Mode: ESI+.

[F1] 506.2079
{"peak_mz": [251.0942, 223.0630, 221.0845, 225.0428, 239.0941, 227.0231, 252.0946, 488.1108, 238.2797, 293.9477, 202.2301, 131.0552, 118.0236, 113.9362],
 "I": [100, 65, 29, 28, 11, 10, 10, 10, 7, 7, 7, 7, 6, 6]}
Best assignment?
Likely siloxane background ion. Retention time: 27 s.

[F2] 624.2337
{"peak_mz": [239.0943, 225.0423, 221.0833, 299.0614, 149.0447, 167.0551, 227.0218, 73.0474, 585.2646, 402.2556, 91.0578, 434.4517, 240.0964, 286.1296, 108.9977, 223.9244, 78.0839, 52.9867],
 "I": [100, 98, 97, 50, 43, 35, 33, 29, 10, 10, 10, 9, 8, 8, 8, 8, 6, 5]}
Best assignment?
Likely siloxane background ion. Retention time: 27 s.

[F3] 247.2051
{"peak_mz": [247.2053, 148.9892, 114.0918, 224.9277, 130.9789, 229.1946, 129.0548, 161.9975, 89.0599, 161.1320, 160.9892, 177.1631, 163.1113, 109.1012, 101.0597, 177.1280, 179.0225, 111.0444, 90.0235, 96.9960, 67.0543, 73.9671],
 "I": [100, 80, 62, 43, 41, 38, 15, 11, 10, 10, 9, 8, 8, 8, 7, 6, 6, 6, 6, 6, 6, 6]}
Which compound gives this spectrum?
Tentative composition C17H27O+. Some main peaks are unassigned, so the spectrum may be mixed. Retention time: 37 s.

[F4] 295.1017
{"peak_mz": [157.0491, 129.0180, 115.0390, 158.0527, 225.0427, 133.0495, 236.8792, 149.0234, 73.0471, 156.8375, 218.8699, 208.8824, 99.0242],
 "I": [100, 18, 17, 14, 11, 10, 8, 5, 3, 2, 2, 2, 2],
 "ann": ["C7H9O4+", "C5H5O4+", "C5H7O3+", "", "", "C5H9O4+", "", "C8H5O3+", "", "", "", "", ""]}
Which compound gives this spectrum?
Tentative composition C11H19O9+. Retention time: 40 s.

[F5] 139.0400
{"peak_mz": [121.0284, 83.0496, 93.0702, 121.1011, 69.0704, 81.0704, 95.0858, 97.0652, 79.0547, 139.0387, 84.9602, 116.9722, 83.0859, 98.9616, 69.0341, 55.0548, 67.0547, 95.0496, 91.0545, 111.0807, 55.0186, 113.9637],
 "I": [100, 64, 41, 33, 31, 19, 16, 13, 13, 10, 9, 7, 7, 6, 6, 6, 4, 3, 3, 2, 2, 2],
 "ann": ["C7H5O2+", "C5H7O+", "", "", "", "", "", "", "", "precursor", "", "", "", "", "C4H5O+", "C4H7+", "C5H7+", "", "", "", "", ""]}
Best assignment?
Ion C7H7O3+, likely [M+H]+ of C7H6O3; structure open. Retention time: 44 s.

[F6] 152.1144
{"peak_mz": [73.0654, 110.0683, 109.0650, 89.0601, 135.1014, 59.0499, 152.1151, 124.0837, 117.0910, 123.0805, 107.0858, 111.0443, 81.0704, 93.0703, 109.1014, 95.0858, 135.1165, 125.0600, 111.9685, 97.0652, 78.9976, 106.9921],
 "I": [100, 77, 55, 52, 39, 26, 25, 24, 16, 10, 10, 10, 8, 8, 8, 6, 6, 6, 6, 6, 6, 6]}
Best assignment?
Tentative composition C10H15O+. The selected precursor is its M+1 isotope peak. Retention time: 55 s.

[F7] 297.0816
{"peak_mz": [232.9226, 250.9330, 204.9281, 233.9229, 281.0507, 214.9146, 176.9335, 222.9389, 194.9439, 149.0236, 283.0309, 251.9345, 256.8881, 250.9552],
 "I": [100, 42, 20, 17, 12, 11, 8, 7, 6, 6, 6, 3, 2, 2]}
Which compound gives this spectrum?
Likely iron adduct ion: FeC10H25O4S+. Retention time: 61 s.

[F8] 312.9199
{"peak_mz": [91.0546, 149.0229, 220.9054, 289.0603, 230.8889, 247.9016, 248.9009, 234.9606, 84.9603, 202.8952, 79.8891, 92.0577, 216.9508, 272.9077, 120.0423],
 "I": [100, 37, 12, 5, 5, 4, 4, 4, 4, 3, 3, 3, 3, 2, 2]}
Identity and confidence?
Likely inorganic or metal-containing ion. Retention time: 72 s.

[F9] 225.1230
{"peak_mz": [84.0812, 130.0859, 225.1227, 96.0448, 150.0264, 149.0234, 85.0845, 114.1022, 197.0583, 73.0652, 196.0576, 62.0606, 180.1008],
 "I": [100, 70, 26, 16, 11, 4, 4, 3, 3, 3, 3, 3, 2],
 "ann": ["C5H10N+", "C6H12NO2+", "precursor", "C5H6NO+", "", "", "", "", "", "", "", "", ""]}
Best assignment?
Ion formula C11H17N2O3+; adduct and structure open. Class: Carboxylic acids and derivatives. Retention time: 77 s.
Ranked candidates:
  2-amino-6-(3-hydroxypyridin-1-ium-1-yl)hexanoic acid, NC(CCCC[n+]1cccc(O)c1)C(=O)O as [M]+ (30%)
  NC(CCCCn1ccc(=O)cc1)C(=O)O as [M+H]+ (in silico) (4%)
  not listed (66%)

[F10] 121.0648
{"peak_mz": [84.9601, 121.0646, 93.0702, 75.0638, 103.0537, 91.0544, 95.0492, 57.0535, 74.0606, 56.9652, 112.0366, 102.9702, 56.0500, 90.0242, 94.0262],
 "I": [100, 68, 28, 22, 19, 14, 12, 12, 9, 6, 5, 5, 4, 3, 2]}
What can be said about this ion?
Ion formula C8H9O+; adduct and structure open. Retention time: 84 s.

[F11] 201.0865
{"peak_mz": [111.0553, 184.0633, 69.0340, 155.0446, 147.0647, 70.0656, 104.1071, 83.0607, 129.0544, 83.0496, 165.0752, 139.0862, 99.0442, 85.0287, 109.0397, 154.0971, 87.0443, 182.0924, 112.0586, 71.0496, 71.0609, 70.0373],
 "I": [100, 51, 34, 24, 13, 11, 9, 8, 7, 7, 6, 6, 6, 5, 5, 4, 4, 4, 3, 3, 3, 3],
 "ann": ["C5H7N2O+", "", "C4H5O+", "C6H7N2O3+", "C6H11O4+", "C4H8N+", "", "C4H7N2+", "C6H9O3+", "C5H7O+", "", "C7H11N2O+", "C5H7O2+", "C4H5O2+", "C5H5N2O+", "", "", "", "", "", "", ""]}
Annotation?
Tentative composition C8H13N2O4+. Retention time: 91 s.

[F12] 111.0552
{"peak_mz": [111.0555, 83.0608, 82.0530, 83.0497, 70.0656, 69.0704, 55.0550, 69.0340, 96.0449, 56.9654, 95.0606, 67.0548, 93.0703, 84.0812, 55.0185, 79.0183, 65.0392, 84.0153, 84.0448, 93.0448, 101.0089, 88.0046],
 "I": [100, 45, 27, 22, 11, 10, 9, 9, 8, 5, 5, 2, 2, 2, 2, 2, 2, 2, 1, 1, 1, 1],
 "ann": ["precursor", "C4H7N2+", "", "", "", "", "C4H7+", "C4H5O+", "", "", "", "", "", "", "", "", "", "", "", "", "", ""]}
Identity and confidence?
Tentatively Imidazole-4-acetaldehyde, O=CCc1c[nH]cn1 (C5H6N2O, [M+H]+). Retention time: 91 s.
Ranked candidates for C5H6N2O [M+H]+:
  Imidazole-4-acetaldehyde, O=CCc1c[nH]cn1 (69%)
  1,2-dihydropyrazine-2-carbaldehyde, O=CC1C=NC=CN1 (4%)
  not listed (27%)

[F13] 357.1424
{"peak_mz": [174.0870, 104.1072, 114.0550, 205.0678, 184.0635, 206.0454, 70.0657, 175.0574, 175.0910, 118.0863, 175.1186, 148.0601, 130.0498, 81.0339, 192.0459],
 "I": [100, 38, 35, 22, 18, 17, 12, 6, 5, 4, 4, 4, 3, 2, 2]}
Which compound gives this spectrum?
Low-mass fragments fit 174.0870 C6H12N3O3+, 114.0550 C5H8NO2+, 104.1072 C5H14NO+, 70.0657 C4H8N+. Formula: undetermined. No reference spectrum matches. Retention time: 91 s.

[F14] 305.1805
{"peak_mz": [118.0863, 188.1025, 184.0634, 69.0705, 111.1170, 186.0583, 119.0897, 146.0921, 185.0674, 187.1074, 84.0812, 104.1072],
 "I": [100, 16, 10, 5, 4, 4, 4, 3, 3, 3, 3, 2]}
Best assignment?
Tentative formulas, best first: C12H25N4O5+, score 0.67. Top candidate: [M+H]+ of C12H24N4O5. If C12H25N4O5+: fragments: 188.1025 C7H14N3O3+, 118.0863 C5H12NO2+, 111.1170 C8H15+, 69.0705 C5H9+. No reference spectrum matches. Retention time: 92 s.

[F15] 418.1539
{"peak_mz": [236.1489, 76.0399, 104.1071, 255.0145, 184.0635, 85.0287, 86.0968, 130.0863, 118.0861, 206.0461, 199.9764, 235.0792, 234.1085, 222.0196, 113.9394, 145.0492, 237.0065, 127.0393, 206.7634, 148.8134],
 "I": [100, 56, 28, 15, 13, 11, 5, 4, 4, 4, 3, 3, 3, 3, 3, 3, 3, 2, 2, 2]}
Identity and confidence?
Low-mass fragments fit 104.1071 C5H14NO+, 85.0287 C4H5O2+, 76.0399 C2H6NO2+. Formula: undetermined. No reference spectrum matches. Retention time: 94 s.

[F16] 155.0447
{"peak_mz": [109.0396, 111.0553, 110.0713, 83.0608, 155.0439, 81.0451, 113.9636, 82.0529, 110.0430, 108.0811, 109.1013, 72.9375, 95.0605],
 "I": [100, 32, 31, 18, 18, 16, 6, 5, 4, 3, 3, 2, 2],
 "ann": ["C5H5N2O+", "C5H7N2O+", "", "C4H7N2+", "precursor", "C4H5N2+", "", "", "", "", "", "", ""]}
What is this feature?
Tentatively 3-(1H-imidazol-5-yl)-2-oxopropanoic acid, O=C(O)C(=O)Cc1cnc[nH]1 (C6H6N2O3, [M+H]+). Retention time: 100 s.
Ranked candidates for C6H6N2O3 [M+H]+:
  3-(1H-imidazol-5-yl)-2-oxopropanoic acid, O=C(O)C(=O)Cc1cnc[nH]1 (53%)
  not listed (47%)

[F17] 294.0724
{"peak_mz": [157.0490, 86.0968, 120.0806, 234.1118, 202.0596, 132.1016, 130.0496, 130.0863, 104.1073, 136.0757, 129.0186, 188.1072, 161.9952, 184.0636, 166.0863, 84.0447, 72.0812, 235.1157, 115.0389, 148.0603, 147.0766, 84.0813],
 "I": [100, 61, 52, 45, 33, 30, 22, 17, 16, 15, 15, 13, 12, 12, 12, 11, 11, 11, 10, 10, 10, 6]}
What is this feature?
Low-mass fragments fit 136.0757 C8H10NO+, 130.0863 C6H12NO2+, 130.0496 C5H8NO3+, 129.0186 C5H5O4+, 120.0806 C8H10N+, 115.0389 C5H7O3+, 104.1073 C5H14NO+, 86.0968 C5H12N+, 84.0813 C5H10N+, 84.0447 C4H6NO+, 72.0812 C4H10N+. Tentative formulas, best first: C10H17NO7P+, score 0.27. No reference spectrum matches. Retention time: 101 s.

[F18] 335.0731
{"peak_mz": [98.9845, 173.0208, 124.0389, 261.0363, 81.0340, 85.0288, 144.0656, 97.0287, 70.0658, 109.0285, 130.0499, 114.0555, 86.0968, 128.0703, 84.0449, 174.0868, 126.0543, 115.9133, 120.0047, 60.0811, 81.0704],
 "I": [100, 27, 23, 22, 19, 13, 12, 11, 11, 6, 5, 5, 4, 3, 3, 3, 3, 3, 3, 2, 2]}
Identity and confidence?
Losses from the precursor: C6H10O5 to 173.0208. Low-mass fragments fit 144.0656 C6H10NO3+, 130.0499 C5H8NO3+, 114.0555 C5H8NO2+, 109.0285 C6H5O2+, 97.0287 C5H5O2+, 85.0288 C4H5O2+, 81.0340 C5H5O+, 70.0658 C4H8N+. Formula: undetermined. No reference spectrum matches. Retention time: 125 s.

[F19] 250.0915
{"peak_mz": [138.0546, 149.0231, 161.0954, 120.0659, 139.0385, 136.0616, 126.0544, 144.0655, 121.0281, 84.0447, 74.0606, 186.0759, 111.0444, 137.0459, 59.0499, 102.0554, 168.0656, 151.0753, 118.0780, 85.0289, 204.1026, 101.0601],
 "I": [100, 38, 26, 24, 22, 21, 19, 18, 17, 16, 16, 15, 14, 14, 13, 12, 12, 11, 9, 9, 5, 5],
 "ann": ["C7H8NO2+", "C8H5O3+", "", "C4H10NO3+", "C7H7O3+", "", "C6H8NO2+", "C6H10NO3+", "C7H5O2+", "C4H6NO+", "C3H8NO+", "C8H12NO4+", "C6H7O2+", "", "C3H7O+", "C4H8NO2+", "C8H10NO3+", "", "", "C4H5O2+", "", "C5H9O2+"]}
Annotation?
Tentative composition C9H16NO7+. Retention time: 126 s.
Ranked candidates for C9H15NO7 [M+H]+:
  CC(=O)NC1C(OC=O)OC(CO)C(O)C1O (9%)
  (5-acetamido-3,4,6-trihydroxyoxan-2-yl)methyl formate, CC(=O)NC1C(O)OC(COC=O)C(O)C1O (5%)
  not listed (86%)

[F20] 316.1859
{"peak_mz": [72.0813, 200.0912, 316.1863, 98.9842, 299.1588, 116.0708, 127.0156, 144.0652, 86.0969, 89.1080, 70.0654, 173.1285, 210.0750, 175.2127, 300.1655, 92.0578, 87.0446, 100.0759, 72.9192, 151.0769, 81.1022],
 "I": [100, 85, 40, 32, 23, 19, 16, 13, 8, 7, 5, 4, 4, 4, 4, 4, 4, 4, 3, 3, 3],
 "ann": ["C4H10N+", "C9H14NO4+", "precursor", "", "", "C5H10NO2+", "", "C6H10NO3+", "C5H12N+", "C4H13N2+", "C4H8N+", "C8H17N2O2+", "", "", "", "", "", "", "", "", ""]}
Best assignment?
Ion C14H26N3O5+, likely [M+H]+ of C14H25N3O5; structure open. Retention time: 139 s.

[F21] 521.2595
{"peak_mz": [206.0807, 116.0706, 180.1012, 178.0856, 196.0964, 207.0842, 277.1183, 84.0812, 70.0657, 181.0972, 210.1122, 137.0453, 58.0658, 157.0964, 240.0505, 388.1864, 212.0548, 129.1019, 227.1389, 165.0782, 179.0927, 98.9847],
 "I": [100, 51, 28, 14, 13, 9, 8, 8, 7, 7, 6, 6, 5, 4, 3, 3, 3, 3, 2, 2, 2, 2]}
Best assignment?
Low-mass fragments fit 116.0706 C5H10NO2+, 84.0812 C5H10N+, 70.0657 C4H8N+, 58.0658 C3H8N+. Formula: undetermined. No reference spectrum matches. Retention time: 156 s.

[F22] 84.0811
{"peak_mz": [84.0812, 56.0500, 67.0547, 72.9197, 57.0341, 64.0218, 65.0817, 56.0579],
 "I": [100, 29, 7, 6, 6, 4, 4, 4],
 "ann": ["precursor", "C3H6N+", "C5H7+", "", "", "", "", ""]}
Annotation?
Tentative composition C5H10N+. Retention time: 162 s.

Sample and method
Listed for the study as a whole: Bacteria, Fungi
MS platform: Q Exactive Plus
Sample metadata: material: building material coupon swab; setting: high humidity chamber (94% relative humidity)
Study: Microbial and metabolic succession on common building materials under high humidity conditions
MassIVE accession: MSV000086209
